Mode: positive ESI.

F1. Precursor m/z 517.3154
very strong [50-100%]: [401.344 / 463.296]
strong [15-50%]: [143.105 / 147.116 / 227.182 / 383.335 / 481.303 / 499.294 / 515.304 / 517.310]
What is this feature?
Best ion formula, uncertain: C30H45O7+. A better scan would help confirm this. Some main peaks are unassigned, so the spectrum may be mixed. Retention 4.3 min.

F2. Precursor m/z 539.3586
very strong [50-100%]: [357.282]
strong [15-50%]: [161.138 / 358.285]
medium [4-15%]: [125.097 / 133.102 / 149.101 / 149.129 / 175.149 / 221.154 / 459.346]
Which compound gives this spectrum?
Best ion formula, uncertain: C30H51O8+. Likely class: Steroids and steroid derivatives. Retention 4.3 min.
Peak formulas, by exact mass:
  125.097 C8H13O+
  133.102 C10H13+
  175.149 C13H19+
  221.154 C14H21O2+
  357.282 C24H37O2+
  459.346 C29H47O4+ (CH4O4 lost)

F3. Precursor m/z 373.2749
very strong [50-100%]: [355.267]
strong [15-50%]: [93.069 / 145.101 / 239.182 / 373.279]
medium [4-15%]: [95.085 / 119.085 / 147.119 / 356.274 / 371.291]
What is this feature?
Ion formula C24H37O3+; adduct and structure open. Retention 4.6 min.

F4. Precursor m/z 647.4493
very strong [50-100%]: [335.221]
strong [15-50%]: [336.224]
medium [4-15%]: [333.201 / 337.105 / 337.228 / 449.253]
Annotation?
Best ion formula, uncertain: C36H64NaO8+. A better scan would help confirm this. Retention 4.7 min.
Peak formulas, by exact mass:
  449.253 C23H38NaO7+

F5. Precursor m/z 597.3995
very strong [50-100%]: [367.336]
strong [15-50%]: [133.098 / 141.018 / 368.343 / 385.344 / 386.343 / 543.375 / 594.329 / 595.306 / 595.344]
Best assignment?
Best ion formula, uncertain: C33H57O9+. This spectrum alone may not be enough to confirm it. Retention 4.7 min.

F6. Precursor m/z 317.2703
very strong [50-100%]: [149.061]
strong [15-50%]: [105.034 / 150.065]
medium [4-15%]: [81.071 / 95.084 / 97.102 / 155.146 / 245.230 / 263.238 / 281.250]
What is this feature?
C18H37O4+; most likely C18H36O4 as [M+H]+. No structure assigned. Retention 4.9 min.

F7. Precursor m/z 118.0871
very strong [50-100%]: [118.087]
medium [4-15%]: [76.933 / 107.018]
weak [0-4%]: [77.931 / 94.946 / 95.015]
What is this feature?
Best ion formula, uncertain: C5H12NO2+. Retention 5.0 min.

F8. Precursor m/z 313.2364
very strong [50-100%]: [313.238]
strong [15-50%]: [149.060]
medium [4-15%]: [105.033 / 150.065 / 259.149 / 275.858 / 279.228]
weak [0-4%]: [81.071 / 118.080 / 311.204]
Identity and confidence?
Low-mass fragments fit 81.071 C6H9+. Retention 5.3 min.

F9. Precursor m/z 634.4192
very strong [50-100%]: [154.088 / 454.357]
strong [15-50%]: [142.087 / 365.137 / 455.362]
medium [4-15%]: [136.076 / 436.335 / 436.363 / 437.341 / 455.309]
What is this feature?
Losses from the precursor: C6H12O6 to 454.357. Low-mass fragments fit 142.087 C7H12NO2+. Retention 5.4 min.

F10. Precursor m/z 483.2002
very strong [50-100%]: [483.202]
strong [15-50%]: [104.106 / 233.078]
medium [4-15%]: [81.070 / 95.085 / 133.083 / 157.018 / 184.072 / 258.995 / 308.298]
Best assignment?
Low-mass fragments fit 95.085 C7H11+, 81.070 C6H9+. Retention 5.4 min.

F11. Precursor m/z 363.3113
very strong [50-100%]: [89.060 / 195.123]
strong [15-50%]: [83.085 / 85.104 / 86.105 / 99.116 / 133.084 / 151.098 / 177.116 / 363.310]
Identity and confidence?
[M+H]+ of C20H42O5; a weak lead is 3,6,9,12-Tetraoxatetracosan-1-ol, CCCCCCCCCCCCOCCOCCOCCOCCO or something close to it. Retention 5.8 min.
Peak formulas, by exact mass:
  83.085 C6H11+
  99.116 C7H15+
  151.098 C6H15O4+
  195.123 C8H19O5+
  363.310 precursor
Possible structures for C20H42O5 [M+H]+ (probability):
  3,6,9,12-Tetraoxatetracosan-1-ol, CCCCCCCCCCCCOCCOCCOCCOCCO: 22%
  2-[2-[2-[2-(4-methylundecoxy)ethoxy]ethoxy]ethoxy]ethanol, CCCCCCCC(C)CCCOCCOCCOCCOCCO: 9%
  2-[2-[2-[2-(3-ethyldecoxy)ethoxy]ethoxy]ethoxy]ethanol, CCCCCCCC(CC)CCOCCOCCOCCOCCO: 3%
  2-[2-[2-[2-(5-methylundecoxy)ethoxy]ethoxy]ethoxy]ethanol, CCCCCCC(C)CCCCOCCOCCOCCOCCO: 3%
  something else: 63%

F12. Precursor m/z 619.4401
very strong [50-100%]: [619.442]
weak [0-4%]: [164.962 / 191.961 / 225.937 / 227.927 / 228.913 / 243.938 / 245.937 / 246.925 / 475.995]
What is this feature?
Best ion formula, uncertain: C31H64NaO10+. Another ion of the same compound would help confirm this. Retention 6.5 min.

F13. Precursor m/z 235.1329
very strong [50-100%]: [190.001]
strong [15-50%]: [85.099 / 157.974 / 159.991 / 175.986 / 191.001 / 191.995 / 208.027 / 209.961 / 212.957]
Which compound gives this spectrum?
Best ion formula, uncertain: C14H19O3+. A better scan would help confirm this. Some main peaks are unassigned, so the spectrum may be mixed. Retention 6.8 min.

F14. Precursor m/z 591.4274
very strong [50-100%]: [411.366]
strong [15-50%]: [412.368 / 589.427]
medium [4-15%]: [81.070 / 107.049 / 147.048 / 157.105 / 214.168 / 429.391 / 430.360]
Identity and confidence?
Best ion formula, uncertain: C35H59O7+. A better scan would help confirm this. Retention 6.8 min.

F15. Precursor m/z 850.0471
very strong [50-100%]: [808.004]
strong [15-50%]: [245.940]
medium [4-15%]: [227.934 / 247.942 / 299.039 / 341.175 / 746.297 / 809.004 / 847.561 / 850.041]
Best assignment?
Losses from the precursor: C3H6 to 808.004. Retention 7.0 min.

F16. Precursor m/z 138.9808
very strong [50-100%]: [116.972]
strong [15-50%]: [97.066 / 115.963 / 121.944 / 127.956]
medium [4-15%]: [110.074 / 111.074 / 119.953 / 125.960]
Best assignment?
Likely inorganic or metal-containing ion. A better scan would help confirm this. Retention 7.7 min.

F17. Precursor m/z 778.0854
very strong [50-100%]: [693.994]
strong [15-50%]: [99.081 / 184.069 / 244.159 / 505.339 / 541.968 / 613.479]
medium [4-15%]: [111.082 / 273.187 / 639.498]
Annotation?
Low-mass fragments fit 111.082 C7H11O+, 99.081 C6H11O+. Retention 8.4 min.

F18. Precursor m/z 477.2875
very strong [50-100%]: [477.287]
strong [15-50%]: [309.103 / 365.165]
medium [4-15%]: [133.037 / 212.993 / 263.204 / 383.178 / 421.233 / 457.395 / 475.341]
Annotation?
Unknown. Retention 8.8 min.

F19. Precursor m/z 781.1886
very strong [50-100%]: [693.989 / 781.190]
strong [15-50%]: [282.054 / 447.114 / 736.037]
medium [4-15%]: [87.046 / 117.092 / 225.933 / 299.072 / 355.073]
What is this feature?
Low-mass fragments fit 117.092 C6H13O2+. Retention 9.0 min.

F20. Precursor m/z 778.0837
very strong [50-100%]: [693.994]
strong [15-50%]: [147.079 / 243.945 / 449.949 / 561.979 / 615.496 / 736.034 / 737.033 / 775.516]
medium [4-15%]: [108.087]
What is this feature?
Losses from the precursor: C3H6 to 736.034. Retention 9.6 min.

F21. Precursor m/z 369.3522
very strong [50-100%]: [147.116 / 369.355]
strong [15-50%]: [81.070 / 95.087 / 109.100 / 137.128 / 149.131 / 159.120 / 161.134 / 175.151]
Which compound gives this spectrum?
Ion formula C27H45+; adduct and structure open. Retention 10.0 min.

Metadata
Organism or sample type: Homo sapiens
Instrument: maXis
Preparation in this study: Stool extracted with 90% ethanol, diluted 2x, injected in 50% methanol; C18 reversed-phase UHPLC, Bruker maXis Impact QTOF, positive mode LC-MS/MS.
Sample metadata: extract: 90% ethanol; material: stool; treatment: antibiotic use: Never; cesarean delivery: No; clinical group: rotavirus vaccine responder
Dataset: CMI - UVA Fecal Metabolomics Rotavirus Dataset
Tags: CMI, GNPS, Fecal, Metabolomics
